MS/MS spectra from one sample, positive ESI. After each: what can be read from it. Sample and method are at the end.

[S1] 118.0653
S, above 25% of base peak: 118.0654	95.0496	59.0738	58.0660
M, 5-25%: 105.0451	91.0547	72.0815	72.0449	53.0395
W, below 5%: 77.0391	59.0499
Mass differences fit HCN to 91.0547. The ion is C8H8N+. It comes off at 290 s.

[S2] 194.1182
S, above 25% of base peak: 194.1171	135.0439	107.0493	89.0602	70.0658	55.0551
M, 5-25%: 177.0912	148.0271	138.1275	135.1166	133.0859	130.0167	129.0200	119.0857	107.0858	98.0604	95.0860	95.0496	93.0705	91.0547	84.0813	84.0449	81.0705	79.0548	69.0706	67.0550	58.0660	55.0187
Mass differences fit NH3 to 177.0912, C2H5NO2 to 119.0857. Ion formula probably C11H16NO2+. It comes off at 290 s.

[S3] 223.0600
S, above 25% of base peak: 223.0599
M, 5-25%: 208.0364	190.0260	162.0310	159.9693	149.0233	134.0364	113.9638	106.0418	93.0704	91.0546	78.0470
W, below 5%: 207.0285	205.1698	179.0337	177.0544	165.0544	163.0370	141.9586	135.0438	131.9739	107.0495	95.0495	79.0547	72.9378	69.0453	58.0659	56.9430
Mass differences fit CH2O2 to 177.0544. Assigned ions: 179.0337 C9H7O4+, 165.0544 C9H9O3+, 149.0233 C8H5O3+, 135.0438 C8H7O2+, 93.0704 C7H9+, 91.0546 C7H7+. [M+H]+ of C11H10O5; a weak lead is Isofraxidin, COc1cc2ccc(=O)oc2c(OC)c1O or something close to it. It comes off at 292 s.

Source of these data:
Source given for the study: Water
Method: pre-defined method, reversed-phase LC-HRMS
Material: river water passive sampler extract
